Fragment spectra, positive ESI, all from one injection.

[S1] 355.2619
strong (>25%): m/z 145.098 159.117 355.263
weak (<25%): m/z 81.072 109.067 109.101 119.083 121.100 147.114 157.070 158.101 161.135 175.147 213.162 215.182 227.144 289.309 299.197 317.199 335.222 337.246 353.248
Ion formula C24H35O2+; adduct and structure open. Retention time: 381 s.

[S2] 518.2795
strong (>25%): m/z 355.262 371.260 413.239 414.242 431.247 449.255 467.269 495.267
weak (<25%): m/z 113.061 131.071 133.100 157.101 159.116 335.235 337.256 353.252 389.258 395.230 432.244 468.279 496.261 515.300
Small ions: 159.116 C12H15+, 157.101 C12H13+. Formula: undetermined. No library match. Retention time: 366 s.

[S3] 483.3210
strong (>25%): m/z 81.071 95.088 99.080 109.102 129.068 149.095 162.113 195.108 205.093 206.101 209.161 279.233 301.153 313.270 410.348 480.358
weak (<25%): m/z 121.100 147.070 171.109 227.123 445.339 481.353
Small ions: 121.100 C9H13+. Formula: undetermined. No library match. Retention time: 368 s.

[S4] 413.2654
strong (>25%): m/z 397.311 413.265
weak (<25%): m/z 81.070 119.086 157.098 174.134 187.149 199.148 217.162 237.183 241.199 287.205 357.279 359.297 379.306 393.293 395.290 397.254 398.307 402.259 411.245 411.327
Ion formula probably C24H38NaO4+. This scan alone may not settle the call. Retention time: 376 s.

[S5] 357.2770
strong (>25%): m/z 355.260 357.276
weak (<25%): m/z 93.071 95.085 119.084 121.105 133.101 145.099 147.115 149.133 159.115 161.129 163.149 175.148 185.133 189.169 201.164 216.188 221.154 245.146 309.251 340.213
Ion formula C24H37O2+; adduct and structure open. This scan alone may not settle the call. Retention time: 371 s.

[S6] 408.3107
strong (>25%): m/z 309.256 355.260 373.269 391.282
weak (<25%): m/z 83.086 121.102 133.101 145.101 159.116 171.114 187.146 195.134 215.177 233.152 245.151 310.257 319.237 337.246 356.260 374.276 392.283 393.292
[M+NH4]+ of C24H38O4; probably 12-Ketolithocholic acid, CC(CCC(=O)O)C1CCC2C3CCC4CC(O)CCC4(C)C3CC(=O)C12C or a near isomer. Likely class: Steroids and steroid derivatives. (p = 0.78). Retention time: 370 s.
Peak formulas, by exact mass: 83.086 C6H11+; 121.102 C9H13+; 133.101 C10H13+; 145.101 C11H13+; 159.116 C12H15+; 215.177 C16H23+ loss of C8H19NO4; 233.152 C15H21O2+ loss of C9H21NO2; 309.256 C23H33+ loss of CH9NO4; 355.260 C24H35O2+ loss of 2 H2O + NH3; 391.282 C24H39O4+ loss of NH3
Chance of each structure for C24H38O4 [M+NH4]+: 12-Ketolithocholic acid, CC(CCC(=O)O)C1CCC2C3CCC4CC(O)CCC4(C)C3CC(=O)C12C 0.46; 3a,7k-chenodeoxy-cholic-acid, CC(CCC(=O)O)C1CCC2C3C(=O)CC4CC(O)CCC4(C)C3CCC12C 0.07; 3beta-Hydroxy-11-oxo-5beta-cholan-24-oic Acid, CC(CCC(=O)O)C1CCC2C3CCC4CC(O)CCC4(C)C3C(=O)CC12C 0.04; CC(CCC(=O)O)C1CCC2C3CCC4CCCCC4(C)C3C(=O)C(O)C12C 0.03; not listed 0.40

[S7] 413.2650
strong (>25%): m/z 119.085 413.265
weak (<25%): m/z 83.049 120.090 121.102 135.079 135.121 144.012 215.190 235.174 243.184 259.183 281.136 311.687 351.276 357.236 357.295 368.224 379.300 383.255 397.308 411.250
Ion formula probably C24H38NaO4+. (p = 0.59). Retention time: 380 s.
Peak formulas, by exact mass: 83.049 C5H7O+; 119.085 C9H11+; 135.079 C9H11O+; 357.236 C21H34NaO3+ loss of C3H4O; 383.255 C23H36NaO3+ loss of CH2O; 413.265 C24H38NaO4+ (precursor)

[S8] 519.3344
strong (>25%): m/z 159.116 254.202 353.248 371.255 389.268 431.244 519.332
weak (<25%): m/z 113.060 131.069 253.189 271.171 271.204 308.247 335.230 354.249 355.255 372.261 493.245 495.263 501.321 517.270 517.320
Small ions: 159.116 C12H15+, 113.060 C6H9O2+. Formula: undetermined. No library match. Retention time: 363 s.

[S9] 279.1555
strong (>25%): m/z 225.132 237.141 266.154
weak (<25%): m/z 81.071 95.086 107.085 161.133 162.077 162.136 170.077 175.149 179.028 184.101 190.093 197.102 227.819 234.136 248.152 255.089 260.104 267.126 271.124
Small ions: 107.085 C8H11+, 95.086 C7H11+. Formula: undetermined. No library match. Retention time: 367 s.

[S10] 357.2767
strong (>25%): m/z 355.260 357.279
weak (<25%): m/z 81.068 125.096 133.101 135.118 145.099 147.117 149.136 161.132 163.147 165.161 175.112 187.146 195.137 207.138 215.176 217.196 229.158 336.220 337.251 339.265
Ion formula C24H37O2+; adduct and structure open. This scan alone may not settle the call. Retention time: 379 s.

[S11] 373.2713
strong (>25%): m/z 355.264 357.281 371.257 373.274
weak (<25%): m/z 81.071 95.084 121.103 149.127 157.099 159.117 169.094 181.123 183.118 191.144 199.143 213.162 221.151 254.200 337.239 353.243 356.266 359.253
Ion formula C24H37O3+; adduct and structure open. This scan alone may not settle the call. Retention time: 361 s.

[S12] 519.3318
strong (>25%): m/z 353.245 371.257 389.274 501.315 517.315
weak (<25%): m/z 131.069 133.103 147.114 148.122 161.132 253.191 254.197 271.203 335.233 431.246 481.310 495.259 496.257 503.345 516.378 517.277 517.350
Ion formula C30H47O7+; adduct and structure open. This scan alone may not settle the call. Retention time: 363 s.

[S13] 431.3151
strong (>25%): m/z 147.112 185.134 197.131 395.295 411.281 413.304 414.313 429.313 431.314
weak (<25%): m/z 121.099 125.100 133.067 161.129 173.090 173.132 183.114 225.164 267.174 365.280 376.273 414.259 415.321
Ion formula C27H43O4+; adduct and structure open. Retention time: 361 s.

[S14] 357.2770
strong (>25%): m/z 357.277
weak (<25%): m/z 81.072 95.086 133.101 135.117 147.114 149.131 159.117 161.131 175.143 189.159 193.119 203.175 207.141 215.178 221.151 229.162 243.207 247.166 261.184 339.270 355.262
Ion formula C24H37O2+; adduct and structure open. Retention time: 364 s.

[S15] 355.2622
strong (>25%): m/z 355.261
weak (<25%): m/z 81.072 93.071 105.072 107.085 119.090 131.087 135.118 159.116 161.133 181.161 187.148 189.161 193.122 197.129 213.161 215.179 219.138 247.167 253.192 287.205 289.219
Ion formula probably C24H35O2+. Retention time: 382 s.

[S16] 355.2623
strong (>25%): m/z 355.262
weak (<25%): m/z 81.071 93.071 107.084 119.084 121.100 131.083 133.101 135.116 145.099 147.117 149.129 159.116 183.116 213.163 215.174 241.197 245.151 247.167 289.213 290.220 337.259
Ion formula C24H35O2+; adduct and structure open. Retention time: 383 s.

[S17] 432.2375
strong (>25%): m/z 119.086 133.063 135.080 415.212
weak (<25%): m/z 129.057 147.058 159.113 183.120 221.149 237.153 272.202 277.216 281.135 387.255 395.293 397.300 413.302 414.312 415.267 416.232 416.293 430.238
Ion formula probably C24H34NO6+. (p = 0.83). Retention time: 380 s.
Peak formulas, by exact mass: 119.086 C9H11+; 129.057 C9H7N+•; 135.080 C9H11O+; 277.216 C18H29O2+ loss of C6H5NO4; 281.135 C15H21O5+ loss of C9H13NO; 415.212 C24H31O6+ loss of NH3

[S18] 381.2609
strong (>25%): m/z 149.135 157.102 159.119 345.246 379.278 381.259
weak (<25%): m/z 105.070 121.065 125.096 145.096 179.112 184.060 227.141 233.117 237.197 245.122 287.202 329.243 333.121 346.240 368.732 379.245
Ion formula probably C22H37O5+. This scan alone may not settle the call. Some main peaks are unassigned, so the spectrum may be mixed. Retention time: 374 s.

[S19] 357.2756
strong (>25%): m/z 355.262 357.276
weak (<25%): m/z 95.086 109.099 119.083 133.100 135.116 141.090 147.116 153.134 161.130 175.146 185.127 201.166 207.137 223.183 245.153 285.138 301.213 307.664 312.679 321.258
Ion formula C24H37O2+; adduct and structure open. This scan alone may not settle the call. Retention time: 373 s.

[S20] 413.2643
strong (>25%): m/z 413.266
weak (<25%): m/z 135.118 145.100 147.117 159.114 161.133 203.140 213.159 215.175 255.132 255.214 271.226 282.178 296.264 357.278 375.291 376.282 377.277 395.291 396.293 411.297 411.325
Likely formula C24H38O4 ([M+Na]+, ion C24H38NaO4+). Retention time: 369 s.

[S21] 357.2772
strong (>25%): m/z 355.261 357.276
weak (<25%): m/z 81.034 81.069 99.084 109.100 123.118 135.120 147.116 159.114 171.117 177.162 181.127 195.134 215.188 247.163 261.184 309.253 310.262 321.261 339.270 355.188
Ion formula C24H37O2+; adduct and structure open. Retention time: 374 s.

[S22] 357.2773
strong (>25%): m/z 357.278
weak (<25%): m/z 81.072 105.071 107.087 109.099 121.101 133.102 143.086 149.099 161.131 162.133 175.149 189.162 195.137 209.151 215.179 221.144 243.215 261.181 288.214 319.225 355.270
Ion formula C24H37O2+; adduct and structure open. Retention time: 362 s.

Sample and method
Source: Mus musculus
Instrument: maXis
Preparation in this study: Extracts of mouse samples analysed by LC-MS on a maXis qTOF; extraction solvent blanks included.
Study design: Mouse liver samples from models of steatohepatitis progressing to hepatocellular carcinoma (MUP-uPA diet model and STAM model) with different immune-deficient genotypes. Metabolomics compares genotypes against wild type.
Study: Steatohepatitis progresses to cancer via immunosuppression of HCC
